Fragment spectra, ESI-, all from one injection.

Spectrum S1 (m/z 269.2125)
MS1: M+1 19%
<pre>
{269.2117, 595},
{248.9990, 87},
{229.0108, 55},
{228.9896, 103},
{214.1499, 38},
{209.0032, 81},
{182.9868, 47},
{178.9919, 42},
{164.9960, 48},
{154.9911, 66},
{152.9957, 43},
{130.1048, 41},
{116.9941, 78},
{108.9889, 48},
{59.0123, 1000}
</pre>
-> Best ion formula, uncertain: C16H29O3-. Possibly formed in the source. Some main peaks are unassigned, so the spectrum may be mixed. RT 50 s. Energy setting: 40.

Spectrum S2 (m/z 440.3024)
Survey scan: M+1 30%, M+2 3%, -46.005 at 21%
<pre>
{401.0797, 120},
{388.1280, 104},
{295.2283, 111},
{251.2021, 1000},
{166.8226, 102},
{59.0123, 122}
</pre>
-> Best ion formula, uncertain: C24H42NO6-. Another ion of the same compound would help confirm this. Confidence 0.80. RT 50 s. Energy setting: 40.
Annotated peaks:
- m/z 295.2283 C18H31O3-
- m/z 251.2021 C16H27O2-

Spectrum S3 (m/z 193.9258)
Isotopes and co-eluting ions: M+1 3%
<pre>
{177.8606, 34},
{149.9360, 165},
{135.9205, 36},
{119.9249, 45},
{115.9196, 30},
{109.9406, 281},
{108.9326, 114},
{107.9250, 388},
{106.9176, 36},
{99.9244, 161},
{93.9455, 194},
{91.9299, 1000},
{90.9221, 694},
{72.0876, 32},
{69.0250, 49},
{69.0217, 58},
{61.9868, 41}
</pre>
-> Likely inorganic or metal-containing ion. Confidence 0.80. RT 51 s. Energy setting: 40.

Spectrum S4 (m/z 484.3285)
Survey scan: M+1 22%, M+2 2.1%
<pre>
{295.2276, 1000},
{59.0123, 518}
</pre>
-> Best ion formula, uncertain: C26H46NO7-. Confidence 0.72. RT 51 s. Energy setting: 40.
Annotated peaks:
- m/z 295.2276 C18H31O3-

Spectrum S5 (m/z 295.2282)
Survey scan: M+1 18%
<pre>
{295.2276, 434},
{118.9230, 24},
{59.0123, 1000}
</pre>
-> C18H31O3-; most likely C18H32O3 as [M-H]-. No structure assigned. Some main peaks are unassigned, so the spectrum may be mixed. RT 51 s. Energy setting: 40.

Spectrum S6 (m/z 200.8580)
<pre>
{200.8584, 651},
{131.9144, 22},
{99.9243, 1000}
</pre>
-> Likely inorganic or metal-containing ion. Confidence 0.80. RT 53 s. Energy setting: 40.

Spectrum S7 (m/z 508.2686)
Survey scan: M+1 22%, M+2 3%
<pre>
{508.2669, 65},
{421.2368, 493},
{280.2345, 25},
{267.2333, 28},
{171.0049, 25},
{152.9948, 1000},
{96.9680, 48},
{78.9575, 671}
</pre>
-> Likely the lipid LPS 17:1 (C23H44NO9P, [M-H]-). Confidence 0.87. RT 55 s. Energy setting: 40.
Annotated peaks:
- m/z 508.2669 C23H43NO9P- (precursor)
- m/z 421.2368 C20H38O7P-
- m/z 152.9948 C3H6O5P-

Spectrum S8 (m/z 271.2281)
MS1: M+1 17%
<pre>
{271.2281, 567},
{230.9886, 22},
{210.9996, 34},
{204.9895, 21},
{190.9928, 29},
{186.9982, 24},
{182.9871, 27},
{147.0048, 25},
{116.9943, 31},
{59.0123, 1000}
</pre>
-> Composition C16H31O3-; not identified further. Possibly formed in the source. Some main peaks are unassigned, so the spectrum may be mixed. RT 58 s. Energy setting: 40.

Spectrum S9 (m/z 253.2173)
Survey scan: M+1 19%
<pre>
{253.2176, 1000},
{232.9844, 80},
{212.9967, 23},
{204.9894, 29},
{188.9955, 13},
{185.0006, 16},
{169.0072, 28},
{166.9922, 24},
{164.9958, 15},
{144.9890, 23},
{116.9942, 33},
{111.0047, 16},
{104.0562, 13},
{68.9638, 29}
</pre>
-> Composition C16H29O2-; not identified further. Another ion of the same compound would help confirm this. RT 60 s. Energy setting: 40.

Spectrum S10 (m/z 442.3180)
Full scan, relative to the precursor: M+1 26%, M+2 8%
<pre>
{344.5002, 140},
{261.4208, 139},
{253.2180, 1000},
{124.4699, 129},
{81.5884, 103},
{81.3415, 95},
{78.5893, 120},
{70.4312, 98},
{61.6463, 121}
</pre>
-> Best ion formula, uncertain: C24H44NO6-. A better scan would help confirm this. Confidence 0.74. RT 61 s. Energy setting: 40.
Annotated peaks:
- m/z 253.2180 C16H29O2-

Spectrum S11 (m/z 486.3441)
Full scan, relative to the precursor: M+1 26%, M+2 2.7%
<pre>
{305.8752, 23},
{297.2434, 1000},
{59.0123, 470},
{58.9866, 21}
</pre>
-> Best ion formula, uncertain: C26H48NO7-. Confidence 0.53. RT 62 s. Energy setting: 40.
Annotated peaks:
- m/z 297.2434 C18H33O3-

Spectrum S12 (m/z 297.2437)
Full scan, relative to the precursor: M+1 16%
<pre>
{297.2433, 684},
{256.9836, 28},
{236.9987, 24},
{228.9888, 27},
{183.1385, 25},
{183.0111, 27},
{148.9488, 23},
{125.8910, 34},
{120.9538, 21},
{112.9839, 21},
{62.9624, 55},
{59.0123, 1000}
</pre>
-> Best ion formula, uncertain: C18H33O3-. Possibly formed in the source. Some main peaks are unassigned, so the spectrum may be mixed. RT 62 s. Energy setting: 40.

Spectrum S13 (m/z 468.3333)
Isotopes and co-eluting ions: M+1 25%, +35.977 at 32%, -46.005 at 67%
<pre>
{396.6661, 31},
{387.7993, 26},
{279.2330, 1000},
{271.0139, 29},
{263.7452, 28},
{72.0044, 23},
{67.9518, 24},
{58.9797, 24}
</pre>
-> Best ion formula, uncertain: C26H46NO6-. Confidence 0.72. RT 62 s. Energy setting: 40.
Annotated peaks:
- m/z 279.2330 C18H31O2-

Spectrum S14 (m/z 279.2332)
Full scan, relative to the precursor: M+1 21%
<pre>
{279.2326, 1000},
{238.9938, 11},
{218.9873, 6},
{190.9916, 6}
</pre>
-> Composition C18H31O2-; not identified further. Possibly formed in the source. RT 63 s. Energy setting: 40.

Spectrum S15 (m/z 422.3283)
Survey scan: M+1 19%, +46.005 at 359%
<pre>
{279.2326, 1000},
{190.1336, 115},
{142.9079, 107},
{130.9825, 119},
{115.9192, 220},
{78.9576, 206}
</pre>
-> Best ion formula, uncertain: C25H44NO4-. Class: Fatty Acyls. Confidence 0.83. RT 63 s. Energy setting: 40.
Annotated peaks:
- m/z 279.2326 C18H31O2-

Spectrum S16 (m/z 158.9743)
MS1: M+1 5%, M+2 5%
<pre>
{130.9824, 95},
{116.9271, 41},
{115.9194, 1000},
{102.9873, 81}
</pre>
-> Likely inorganic or metal-containing ion. Confidence 0.80. RT 65 s. Energy setting: 40.

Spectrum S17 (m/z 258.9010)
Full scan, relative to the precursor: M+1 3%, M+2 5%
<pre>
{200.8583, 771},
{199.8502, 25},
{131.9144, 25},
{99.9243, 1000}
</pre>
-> Likely inorganic or metal-containing ion. Confidence 0.80. RT 70 s. Energy setting: 40.

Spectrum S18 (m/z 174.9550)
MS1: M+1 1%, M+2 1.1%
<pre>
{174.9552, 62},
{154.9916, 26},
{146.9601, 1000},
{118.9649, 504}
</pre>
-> Likely inorganic or metal-containing ion. A better scan would help confirm this. Confidence 0.78. RT 71 s. Energy setting: 40.

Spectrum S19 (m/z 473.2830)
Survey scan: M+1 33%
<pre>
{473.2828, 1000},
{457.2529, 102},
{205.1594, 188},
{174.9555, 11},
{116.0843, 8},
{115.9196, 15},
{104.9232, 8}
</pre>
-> Best ion formula, uncertain: C28H42O4P-. Confidence 0.50. RT 72 s. Energy setting: 40.
Annotated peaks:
- m/z 473.2828 C28H42O4P- (precursor)
- m/z 205.1594 C14H21O-
Ranked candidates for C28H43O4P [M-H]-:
- CC(C)(C)CC(C)(C)c1ccc(OP(=O)(O)Oc2ccc(C(C)(C)CC(C)(C)C)cc2)cc1 (0.35)
- something else (0.65)

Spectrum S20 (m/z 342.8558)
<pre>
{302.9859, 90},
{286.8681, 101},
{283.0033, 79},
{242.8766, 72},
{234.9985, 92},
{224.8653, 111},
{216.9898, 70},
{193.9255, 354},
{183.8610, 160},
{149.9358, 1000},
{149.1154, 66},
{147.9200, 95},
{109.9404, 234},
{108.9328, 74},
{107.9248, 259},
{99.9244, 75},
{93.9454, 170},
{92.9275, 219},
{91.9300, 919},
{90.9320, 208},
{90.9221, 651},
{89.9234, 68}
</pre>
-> Likely inorganic or metal-containing ion. Confidence 0.80. RT 73 s. Energy setting: 40.

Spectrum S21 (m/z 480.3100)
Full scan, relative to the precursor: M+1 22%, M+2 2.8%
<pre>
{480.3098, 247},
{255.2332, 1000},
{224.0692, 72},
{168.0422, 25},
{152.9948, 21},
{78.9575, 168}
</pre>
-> C23H47NO7P-; most likely C23H48NO7P as [M-H]-. No structure assigned. Class: Glycerophospholipids. Confidence 0.99. RT 74 s. Energy setting: 40.
Annotated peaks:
- m/z 480.3098 C23H47NO7P- (precursor)
- m/z 255.2332 C16H31O2-
- m/z 224.0692 C7H15NO5P-
Ranked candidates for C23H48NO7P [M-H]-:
- CCCCCCCCCCCCCCCC(=O)OCC(O)COP(=O)(O)OCCN(C)C (0.30)
- something else (0.70)

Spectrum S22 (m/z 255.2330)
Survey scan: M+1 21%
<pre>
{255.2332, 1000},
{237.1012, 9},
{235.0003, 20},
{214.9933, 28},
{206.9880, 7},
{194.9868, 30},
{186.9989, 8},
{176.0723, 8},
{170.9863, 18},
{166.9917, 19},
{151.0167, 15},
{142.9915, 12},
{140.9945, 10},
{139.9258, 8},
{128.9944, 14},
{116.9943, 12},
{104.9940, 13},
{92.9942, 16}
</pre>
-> Composition C16H31O2-; not identified further. Possibly formed in the source. RT 74 s. Energy setting: 40.

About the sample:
Organism: Mus musculus
Acquired on: Thermo Q Exactive Plus Orbitrap
Preparation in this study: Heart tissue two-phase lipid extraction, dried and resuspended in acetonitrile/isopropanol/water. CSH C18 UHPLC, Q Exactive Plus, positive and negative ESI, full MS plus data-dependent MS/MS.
Treatment: sham surgery (control)
Time: 2 weeks post-surgery
Method: negative ion mode, reversed phase C18
Genotype: Fgf21 floxed control (wild type)
Material: heart
Data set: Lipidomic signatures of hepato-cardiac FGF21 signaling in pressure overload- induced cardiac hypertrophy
